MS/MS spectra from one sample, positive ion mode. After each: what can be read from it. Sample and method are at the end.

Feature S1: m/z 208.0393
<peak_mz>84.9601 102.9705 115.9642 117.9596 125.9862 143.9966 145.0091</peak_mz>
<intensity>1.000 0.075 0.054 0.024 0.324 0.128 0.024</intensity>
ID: Reads as calcium adduct ion (CaC7H10N3O2+). (p = 0.80). It comes off at 21.0 min.

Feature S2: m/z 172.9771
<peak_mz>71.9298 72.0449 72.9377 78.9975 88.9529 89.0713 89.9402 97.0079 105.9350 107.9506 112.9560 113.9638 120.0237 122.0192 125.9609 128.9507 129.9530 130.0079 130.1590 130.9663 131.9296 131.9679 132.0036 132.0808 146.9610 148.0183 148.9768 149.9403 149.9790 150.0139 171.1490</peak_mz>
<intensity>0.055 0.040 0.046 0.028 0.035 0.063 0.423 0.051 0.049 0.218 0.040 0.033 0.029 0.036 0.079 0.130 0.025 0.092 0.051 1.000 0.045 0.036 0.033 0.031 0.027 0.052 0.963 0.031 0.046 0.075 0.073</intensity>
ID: Reads as inorganic or metal-containing ion. (p = 0.80). It comes off at 21.0 min.

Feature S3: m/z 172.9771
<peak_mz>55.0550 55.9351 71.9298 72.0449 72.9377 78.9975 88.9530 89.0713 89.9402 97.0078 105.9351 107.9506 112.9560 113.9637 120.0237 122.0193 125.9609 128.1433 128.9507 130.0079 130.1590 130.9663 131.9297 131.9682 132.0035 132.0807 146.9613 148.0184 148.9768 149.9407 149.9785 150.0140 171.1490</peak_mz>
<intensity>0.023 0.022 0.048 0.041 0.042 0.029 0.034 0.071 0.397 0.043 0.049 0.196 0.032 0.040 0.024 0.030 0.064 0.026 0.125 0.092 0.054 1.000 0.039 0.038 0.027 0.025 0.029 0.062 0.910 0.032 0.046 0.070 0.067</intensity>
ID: Reads as inorganic or metal-containing ion. (p = 0.80). It comes off at 20.6 min.

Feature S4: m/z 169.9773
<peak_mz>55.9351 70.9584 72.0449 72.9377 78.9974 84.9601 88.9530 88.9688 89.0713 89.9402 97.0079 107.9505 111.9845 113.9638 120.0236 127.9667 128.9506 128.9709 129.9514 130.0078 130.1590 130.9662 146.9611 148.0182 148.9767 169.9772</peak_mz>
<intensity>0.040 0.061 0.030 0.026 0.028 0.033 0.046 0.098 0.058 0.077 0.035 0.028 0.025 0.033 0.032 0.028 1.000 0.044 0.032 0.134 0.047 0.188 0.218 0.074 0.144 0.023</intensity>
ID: Reads as inorganic or metal-containing ion. (p = 0.80). It comes off at 20.8 min.

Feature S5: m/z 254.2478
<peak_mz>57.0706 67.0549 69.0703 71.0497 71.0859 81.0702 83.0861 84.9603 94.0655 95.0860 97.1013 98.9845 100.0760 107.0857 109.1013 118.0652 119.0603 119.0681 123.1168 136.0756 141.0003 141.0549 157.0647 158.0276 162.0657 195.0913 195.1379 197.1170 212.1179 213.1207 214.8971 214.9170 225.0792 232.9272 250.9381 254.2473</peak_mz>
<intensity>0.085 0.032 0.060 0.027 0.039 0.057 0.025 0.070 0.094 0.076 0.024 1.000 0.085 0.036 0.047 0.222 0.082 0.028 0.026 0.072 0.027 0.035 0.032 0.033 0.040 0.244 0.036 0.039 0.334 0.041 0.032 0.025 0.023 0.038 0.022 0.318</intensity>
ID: Ion formula C16H32NO+; adduct and structure open. Another ion of the same compound would help confirm this. Some main peaks are unassigned, so the spectrum may be mixed. It comes off at 21.1 min.

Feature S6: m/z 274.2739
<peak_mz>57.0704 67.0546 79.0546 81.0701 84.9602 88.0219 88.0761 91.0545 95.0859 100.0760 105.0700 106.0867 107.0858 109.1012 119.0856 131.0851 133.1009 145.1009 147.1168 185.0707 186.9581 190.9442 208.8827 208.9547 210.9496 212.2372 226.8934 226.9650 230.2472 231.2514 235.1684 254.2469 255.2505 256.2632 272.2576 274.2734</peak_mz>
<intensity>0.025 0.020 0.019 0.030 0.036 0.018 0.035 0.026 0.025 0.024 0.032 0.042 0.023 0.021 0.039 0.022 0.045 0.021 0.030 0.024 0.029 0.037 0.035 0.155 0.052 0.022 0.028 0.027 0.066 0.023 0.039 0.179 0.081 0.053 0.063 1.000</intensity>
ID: Ion formula C16H36NO2+; adduct and structure open. It comes off at 21.0 min.

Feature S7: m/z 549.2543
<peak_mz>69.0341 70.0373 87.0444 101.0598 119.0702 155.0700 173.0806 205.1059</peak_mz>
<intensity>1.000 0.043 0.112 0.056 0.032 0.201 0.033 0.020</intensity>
<label>"C4H5O+" "" "C4H7O2+" "C5H9O2+" "" "C8H11O3+" "" ""</label>
ID: Ion formula probably C25H41O13+. Likely class: Carboxylic acids and derivatives. (p = 0.80). It comes off at 20.8 min.

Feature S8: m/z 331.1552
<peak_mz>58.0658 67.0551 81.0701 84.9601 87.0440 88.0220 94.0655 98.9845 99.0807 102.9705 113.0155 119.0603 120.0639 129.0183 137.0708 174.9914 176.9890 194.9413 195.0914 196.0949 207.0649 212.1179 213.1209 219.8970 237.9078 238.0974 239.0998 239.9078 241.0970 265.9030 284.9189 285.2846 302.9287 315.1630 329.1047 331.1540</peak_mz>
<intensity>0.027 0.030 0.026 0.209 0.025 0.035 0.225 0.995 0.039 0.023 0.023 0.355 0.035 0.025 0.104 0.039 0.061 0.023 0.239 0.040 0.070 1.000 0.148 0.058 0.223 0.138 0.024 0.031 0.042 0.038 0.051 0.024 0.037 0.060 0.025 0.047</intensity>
<label>"" "" "" "" "" "" "C6H8N+" "" "" "" "" "C7H7N2+" "" "" "C7H9N2O+ (loss of C13H10N2)" "" "" "" "C13H11N2+ (loss of C7H8N2O)" "" "" "C13H14N3+ (loss of C7H5NO)" "" "" "" "C14H12N3O+ (loss of C6H7N)" "" "" "" "" "" "" "" "" "" "C20H19N4O+ precursor"</label>
ID: Ion formula probably C20H19N4O+. Likely class: Benzene and substituted derivatives. (p = 0.69). It comes off at 20.7 min.
Chance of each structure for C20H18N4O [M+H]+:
1-(N,N'-diphenylcarbamimidoyl)-3-phenylurea, O=C(NC(=Nc1ccccc1)Nc1ccccc1)Nc1ccccc1 33%
something else 67%

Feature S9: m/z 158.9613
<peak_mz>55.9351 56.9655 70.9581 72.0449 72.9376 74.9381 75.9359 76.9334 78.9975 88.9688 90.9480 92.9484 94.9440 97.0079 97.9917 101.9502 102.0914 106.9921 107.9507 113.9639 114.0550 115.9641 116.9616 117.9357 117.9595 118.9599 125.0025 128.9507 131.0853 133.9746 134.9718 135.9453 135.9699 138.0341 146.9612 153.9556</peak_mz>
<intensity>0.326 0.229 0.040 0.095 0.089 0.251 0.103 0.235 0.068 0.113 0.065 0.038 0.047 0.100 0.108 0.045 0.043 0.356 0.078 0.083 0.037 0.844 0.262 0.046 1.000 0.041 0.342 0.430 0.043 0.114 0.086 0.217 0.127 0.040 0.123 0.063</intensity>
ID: Reads as inorganic or metal-containing ion. (p = 0.80). It comes off at 20.8 min.

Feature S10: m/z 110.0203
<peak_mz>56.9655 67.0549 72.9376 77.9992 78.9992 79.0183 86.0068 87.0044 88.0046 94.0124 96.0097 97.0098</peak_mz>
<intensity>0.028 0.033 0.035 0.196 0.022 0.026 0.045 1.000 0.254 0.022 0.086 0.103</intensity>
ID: Reads as magnesium adduct ion (MgC2H4N3O+). (p = 0.91). It comes off at 20.9 min.

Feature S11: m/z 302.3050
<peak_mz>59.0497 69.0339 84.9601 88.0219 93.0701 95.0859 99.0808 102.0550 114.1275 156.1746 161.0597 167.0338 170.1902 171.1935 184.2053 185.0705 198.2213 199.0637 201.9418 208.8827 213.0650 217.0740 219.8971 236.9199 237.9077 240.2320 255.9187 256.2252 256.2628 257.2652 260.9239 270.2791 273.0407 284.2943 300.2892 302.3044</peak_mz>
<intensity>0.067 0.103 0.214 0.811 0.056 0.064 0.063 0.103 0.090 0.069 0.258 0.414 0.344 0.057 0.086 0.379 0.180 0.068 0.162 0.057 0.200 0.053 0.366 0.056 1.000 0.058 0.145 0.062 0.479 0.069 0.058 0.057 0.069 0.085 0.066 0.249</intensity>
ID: Ion formula probably C18H40NO2+. Some main peaks are unassigned, so the spectrum may be mixed. It comes off at 20.9 min.

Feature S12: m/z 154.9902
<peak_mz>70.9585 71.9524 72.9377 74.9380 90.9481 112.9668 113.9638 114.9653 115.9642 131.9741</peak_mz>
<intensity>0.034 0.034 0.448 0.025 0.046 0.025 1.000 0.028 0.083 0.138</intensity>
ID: Reads as inorganic or metal-containing ion. (p = 0.80). It comes off at 20.9 min.

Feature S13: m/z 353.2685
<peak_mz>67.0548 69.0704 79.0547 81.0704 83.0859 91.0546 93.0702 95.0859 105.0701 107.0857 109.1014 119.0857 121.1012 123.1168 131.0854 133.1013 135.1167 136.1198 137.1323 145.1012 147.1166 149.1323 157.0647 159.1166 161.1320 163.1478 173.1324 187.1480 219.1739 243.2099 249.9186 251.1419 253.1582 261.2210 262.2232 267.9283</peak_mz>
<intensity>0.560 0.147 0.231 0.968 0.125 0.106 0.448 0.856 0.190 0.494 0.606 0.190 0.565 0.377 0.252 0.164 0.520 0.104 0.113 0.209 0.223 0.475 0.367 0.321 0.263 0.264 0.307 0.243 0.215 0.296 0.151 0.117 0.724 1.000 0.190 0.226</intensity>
<label>"C5H7+" "C5H9+" "C6H7+" "C6H9+" "C6H11+" "C7H7+" "C7H9+" "C7H11+" "C8H9+" "C8H11+" "C8H13+" "C9H11+" "C9H13+" "C9H15+" "C10H11+" "C10H13+" "C10H15+" "" "C10H17+" "C11H13+" "C11H15+" "C11H17+" "C11H9O+ (loss of C10H28O3)" "C12H15+ (loss of C9H22O4)" "C12H17+ (loss of C9H20O4)" "C12H19+ (loss of C9H18O4)" "C13H17+ (loss of C8H20O4)" "C14H19+ (loss of C7H18O4)" "C15H23O+ (loss of C6H14O3)" "" "" "" "" "C18H29O+ (loss of C3H8O3)" "" ""</label>
ID: A weak lead: MG 18:3, C21H36O4, [M+H]+. (p = 0.60). It comes off at 21.0 min.

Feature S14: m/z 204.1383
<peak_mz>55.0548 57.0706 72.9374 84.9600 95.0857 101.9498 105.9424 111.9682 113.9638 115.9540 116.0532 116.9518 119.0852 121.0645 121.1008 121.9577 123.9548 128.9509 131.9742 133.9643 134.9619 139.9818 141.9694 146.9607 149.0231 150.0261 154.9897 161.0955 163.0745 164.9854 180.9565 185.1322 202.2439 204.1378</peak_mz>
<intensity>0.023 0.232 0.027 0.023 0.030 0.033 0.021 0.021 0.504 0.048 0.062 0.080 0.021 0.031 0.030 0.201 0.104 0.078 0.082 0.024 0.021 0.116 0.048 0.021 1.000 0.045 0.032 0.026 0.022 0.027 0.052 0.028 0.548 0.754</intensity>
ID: Ion formula probably C13H18NO+. This spectrum alone may not be enough to confirm it. Some main peaks are unassigned, so the spectrum may be mixed. It comes off at 20.9 min.

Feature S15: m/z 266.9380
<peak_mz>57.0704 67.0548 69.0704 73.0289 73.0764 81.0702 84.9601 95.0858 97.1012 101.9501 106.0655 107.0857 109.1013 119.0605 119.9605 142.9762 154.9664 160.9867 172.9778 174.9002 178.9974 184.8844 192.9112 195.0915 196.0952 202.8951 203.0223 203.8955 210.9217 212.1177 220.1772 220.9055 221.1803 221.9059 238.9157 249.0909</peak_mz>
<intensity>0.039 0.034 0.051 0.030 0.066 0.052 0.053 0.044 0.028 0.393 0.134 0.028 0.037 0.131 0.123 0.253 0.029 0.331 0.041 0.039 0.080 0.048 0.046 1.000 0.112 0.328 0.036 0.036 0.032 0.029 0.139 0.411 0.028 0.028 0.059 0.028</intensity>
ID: Formula: undetermined. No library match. It comes off at 21.0 min.

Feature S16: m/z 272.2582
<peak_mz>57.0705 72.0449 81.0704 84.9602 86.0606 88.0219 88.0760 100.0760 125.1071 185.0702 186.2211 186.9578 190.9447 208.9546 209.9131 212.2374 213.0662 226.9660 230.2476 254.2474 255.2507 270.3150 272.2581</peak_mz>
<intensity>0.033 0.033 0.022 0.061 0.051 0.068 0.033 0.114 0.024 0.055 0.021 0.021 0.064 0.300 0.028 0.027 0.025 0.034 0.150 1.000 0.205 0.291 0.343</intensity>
<label>"" "" "" "" "C4H8NO+ (loss of C12H26O)" "" "" "C5H10NO+ (loss of C11H24O)" "" "" "" "" "" "" "" "" "" "" "C14H32NO+ (loss of C2H2O)" "C16H32NO+ (loss of H2O)" "" "" "C16H34NO2+ precursor"</label>
ID: C16H34NO2+; most likely C16H33NO2 as [M+H]+. No structure assigned. (p = 0.84). It comes off at 21.0 min.
Chance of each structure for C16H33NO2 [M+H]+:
3-dehydrohexadecasphinganine, CCCCCCCCCCCCCC(=O)C(N)CO 7%
something else 93%

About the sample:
Organism or sample type: Nelumbo nucifera
Mass spectrometer: Q Exactive
Study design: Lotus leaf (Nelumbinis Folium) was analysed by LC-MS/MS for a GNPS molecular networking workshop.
This injection: material: leaf; method: Q Exactive
Title: Workshop molecular network
Accession: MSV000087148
